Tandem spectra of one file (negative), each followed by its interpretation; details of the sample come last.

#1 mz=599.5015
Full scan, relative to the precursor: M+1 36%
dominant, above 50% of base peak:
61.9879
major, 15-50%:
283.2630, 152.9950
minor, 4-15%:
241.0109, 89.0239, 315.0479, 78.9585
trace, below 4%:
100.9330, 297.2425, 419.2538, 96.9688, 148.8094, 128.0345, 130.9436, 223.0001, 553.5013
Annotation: Tentative formulas, best first: C34H67N2O6- 0.65. Assuming C34H67N2O6-: fragments: 283.2630 C18H35O2-, 89.0239 C3H5O3-. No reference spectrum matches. RT 633 s. Collision energy 35.

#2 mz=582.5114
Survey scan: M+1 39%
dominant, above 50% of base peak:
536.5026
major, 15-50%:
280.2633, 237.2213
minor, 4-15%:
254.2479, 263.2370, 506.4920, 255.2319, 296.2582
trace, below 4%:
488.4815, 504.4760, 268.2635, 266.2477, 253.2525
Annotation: Probably Cer 34:1;O2, C34H67NO3, as [M+HCOO]-. (p = 0.88). RT 633 s. Collision energy 35.
Annotated peaks: 237.2213 C16H29O- | 254.2479 C16H32NO- | 255.2319 C16H31O2- | 263.2370 C18H31O- | 280.2633 C18H34NO- | 296.2582 C18H34NO2- | 506.4920 C33H64NO2- loss of C2H4O3 | 536.5026 C34H66NO3- loss of CH2O2

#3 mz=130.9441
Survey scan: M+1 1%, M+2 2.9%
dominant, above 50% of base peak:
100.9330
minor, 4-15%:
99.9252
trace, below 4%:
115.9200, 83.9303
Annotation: Reads as inorganic or metal-containing ion. (p = 0.80). RT 634 s. Collision energy 35.

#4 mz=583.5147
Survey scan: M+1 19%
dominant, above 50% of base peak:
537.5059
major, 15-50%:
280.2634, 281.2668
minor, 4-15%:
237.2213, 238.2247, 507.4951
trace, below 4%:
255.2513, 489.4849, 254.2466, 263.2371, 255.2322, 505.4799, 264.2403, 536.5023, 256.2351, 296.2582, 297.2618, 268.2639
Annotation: The ion is C35H68NO5-. The selected precursor is its M+1 isotope peak. RT 634 s. Collision energy 35.

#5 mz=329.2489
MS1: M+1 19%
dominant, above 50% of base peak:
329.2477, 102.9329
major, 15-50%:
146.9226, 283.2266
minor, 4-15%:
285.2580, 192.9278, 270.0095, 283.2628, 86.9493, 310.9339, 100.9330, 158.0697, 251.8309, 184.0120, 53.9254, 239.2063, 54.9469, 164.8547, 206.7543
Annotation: The ion is C22H33O2-. Possibly formed in the source. Some main peaks are unassigned, so the spectrum may be mixed. RT 634 s. Collision energy 35.

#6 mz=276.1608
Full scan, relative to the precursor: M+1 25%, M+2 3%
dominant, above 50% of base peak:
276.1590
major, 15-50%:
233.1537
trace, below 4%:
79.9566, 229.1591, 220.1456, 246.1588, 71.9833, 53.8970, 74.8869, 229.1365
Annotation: Tentatively 2,6-ditert-butyl-4-[(E)-2-nitroethenyl]phenol, CC(C)(C)c1cc(C=C[N+](=O)[O-])cc(C(C)(C)C)c1O (C16H23NO3, [M-H]-). Likely class: Benzene and substituted derivatives. A better scan would help confirm this. (p = 0.51). RT 634 s. Collision energy 35.
Annotated peaks: 220.1456 C14H20O2-• | 233.1537 C15H21O2- loss of HNCO | 276.1590 precursor
Candidates for C16H23NO3 [M-H]-, with the chance of each: 0.51 2,6-ditert-butyl-4-[(E)-2-nitroethenyl]phenol, CC(C)(C)c1cc(C=C[N+](=O)[O-])cc(C(C)(C)C)c1O | 0.49 other

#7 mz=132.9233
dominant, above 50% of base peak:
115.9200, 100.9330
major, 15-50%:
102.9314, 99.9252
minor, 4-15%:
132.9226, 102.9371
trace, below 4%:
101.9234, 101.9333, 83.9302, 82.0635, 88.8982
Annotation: Reads as inorganic or metal-containing ion. (p = 0.80). RT 635 s. Collision energy 35.

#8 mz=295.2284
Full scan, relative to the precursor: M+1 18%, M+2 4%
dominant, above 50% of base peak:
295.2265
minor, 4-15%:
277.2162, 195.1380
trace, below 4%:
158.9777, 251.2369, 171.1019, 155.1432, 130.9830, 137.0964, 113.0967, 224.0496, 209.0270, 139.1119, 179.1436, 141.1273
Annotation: Ion C18H31O3-, likely [M-H]- of C18H32O3; structure open. (p = 0.97). RT 635 s. Collision energy 35.
Annotated peaks: 113.0967 C7H13O- | 137.0964 C9H13O- | 139.1119 C9H15O- | 141.1273 C9H17O- | 155.1432 C10H19O- | 171.1019 C9H15O3- | 179.1436 C12H19O- | 195.1380 C12H19O2- | 251.2369 C17H31O- loss of CO2 | 277.2162 C18H29O2- loss of H2O | 295.2265 precursor

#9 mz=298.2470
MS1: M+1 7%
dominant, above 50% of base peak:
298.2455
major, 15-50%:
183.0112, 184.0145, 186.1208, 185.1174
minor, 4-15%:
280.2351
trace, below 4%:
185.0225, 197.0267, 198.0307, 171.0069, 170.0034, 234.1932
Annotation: The ion is C18H33O3-. The selected precursor is its M+1 isotope peak. RT 635 s. Collision energy 35.

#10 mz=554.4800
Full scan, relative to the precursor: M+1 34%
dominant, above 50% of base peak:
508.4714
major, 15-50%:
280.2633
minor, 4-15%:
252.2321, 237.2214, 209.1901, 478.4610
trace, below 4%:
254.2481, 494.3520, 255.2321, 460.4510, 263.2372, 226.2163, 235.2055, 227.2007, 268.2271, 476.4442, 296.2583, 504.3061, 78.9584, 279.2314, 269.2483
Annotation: Tentatively the lipid Cer 32:1;O2 (C32H63NO3, [M+HCOO]-). (p = 0.54). RT 636 s. Collision energy 35.
Annotated peaks: 209.1901 C14H25O- | 237.2214 C16H29O- | 252.2321 C16H30NO- | 280.2633 C18H34NO- | 478.4610 C31H60NO2- loss of C2H4O3 | 508.4714 C32H62NO3- loss of CH2O2

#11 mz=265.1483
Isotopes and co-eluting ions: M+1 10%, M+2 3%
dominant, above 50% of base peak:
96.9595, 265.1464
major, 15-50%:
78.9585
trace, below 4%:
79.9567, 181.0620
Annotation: Likely Dodecyl sulfate, CCCCCCCCCCCCOS(=O)(=O)O or a close isomer (C12H26O4S, [M-H]-). Likely class: Organic sulfuric acids and derivatives. (p = 0.81). RT 636 s. Collision energy 35.
Annotated peaks: 96.9595 HO4S- | 265.1464 precursor
Candidates for C12H26O4S [M-H]-, with the chance of each: 0.81 Dodecyl sulfate, CCCCCCCCCCCCOS(=O)(=O)O | 0.19 other

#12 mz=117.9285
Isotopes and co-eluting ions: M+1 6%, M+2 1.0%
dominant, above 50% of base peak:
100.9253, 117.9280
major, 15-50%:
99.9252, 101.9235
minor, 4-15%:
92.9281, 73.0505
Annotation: Reads as inorganic or metal-containing ion. A better scan would help confirm this. (p = 0.78). RT 636 s. Collision energy 35.

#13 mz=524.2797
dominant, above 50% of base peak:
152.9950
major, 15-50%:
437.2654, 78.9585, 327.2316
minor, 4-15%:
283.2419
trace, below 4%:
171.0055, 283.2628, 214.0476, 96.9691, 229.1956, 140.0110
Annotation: Ion C27H43NO7P-, likely [M-H]- of C27H44NO7P; structure open. Likely class: Glycerophospholipids. (p = 0.98) The spectrum may be mixed. RT 636 s. Collision energy 35.
Annotated peaks: 78.9585 O3P- | 152.9950 C3H6O5P- | 283.2419 C21H31- | 327.2316 C22H31O2-

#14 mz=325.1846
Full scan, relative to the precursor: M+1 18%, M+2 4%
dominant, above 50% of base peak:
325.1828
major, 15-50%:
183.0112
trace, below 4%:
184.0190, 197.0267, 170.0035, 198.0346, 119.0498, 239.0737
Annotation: [M-H]- of C18H30O3S; a weak lead is 4-dodecan-6-ylbenzenesulfonic acid, CCCCCCC(CCCCC)c1ccc(S(=O)(=O)O)cc1 or something close to it. Likely class: Benzene and substituted derivatives. (p = 0.52). RT 637 s. Collision energy 35.
Annotated peaks: 183.0112 C8H7O3S- | 197.0267 C9H9O3S- | 325.1828 precursor
Candidates for C18H30O3S [M-H]-, with the chance of each: 0.30 4-dodecan-3-ylbenzenesulfonic acid, CCCCCCCCCC(CC)c1ccc(S(=O)(=O)O)cc1 | 0.09 4-dodecan-2-ylbenzenesulfonic acid, CCCCCCCCCCC(C)c1ccc(S(=O)(=O)O)cc1 | 0.03 4-dodecan-6-ylbenzenesulfonic acid, CCCCCCC(CCCCC)c1ccc(S(=O)(=O)O)cc1 | 0.03 4-(4,6,8-trimethylnonan-3-yl)benzenesulfonic acid, CCC(c1ccc(S(=O)(=O)O)cc1)C(C)CC(C)CC(C)C | 0.55 other

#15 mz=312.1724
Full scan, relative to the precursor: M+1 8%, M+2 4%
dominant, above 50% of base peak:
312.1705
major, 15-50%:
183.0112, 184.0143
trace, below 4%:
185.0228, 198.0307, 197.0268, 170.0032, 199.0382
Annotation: Ion C17H27O3S-, likely [M-H]- of C17H28O3S; structure open. Likely class: Benzene and substituted derivatives. The selected precursor is its M+1 isotope peak. (p = 0.93). RT 638 s. Collision energy 35.

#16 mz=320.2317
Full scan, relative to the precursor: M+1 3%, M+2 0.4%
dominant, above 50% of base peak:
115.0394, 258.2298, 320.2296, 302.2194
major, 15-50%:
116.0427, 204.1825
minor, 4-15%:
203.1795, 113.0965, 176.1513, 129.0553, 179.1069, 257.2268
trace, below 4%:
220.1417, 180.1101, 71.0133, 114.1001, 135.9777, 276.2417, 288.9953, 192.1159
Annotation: The ion is C20H31O3-. The selected precursor is its M+1 isotope peak. RT 638 s. Collision energy 35.

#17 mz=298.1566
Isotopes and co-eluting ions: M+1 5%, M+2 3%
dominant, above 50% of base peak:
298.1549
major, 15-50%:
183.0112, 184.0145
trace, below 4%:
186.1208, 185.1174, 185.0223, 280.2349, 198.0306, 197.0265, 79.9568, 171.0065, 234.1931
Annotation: Ion C16H25O3S-, likely [M-H]- of C16H26O3S; structure open. Likely class: Benzene and substituted derivatives. The selected precursor is its M+1 isotope peak. (p = 0.93). RT 638 s. Collision energy 35.

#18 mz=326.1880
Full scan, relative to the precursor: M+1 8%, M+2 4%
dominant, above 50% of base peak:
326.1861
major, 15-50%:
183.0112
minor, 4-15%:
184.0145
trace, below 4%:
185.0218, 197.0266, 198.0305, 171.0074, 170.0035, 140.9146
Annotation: [M-H]- of C18H30O3S; a weak lead is 4-dodecan-6-ylbenzenesulfonic acid, CCCCCCC(CCCCC)c1ccc(S(=O)(=O)O)cc1 or something close to it. Likely class: Benzene and substituted derivatives. The selected precursor is its M+1 isotope peak. (p = 0.51). RT 638 s. Collision energy 35.

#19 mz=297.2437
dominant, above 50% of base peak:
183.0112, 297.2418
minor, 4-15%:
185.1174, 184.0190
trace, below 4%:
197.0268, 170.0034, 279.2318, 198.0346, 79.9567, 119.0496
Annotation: Ion C18H33O3-, likely [M-H]- of C18H34O3; structure open. The spectrum may be mixed. RT 638 s. Collision energy 35.

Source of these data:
Species: Homo sapiens
Mass spectrometer: Thermo Fusion Tribrid Orbitrap
Study design: The study examines how faecal microbiota transplantation combined with an anti-inflammatory diet changes the mucosal metabolome in ulcerative colitis. Recto-sigmoidal biopsies were taken from non-IBD controls and from patients before and after 7 weekly FMT-AID sessions.
Treatment: before FMT-AID
Clinical group: ulcerative colitis
Material: colon biopsy
Run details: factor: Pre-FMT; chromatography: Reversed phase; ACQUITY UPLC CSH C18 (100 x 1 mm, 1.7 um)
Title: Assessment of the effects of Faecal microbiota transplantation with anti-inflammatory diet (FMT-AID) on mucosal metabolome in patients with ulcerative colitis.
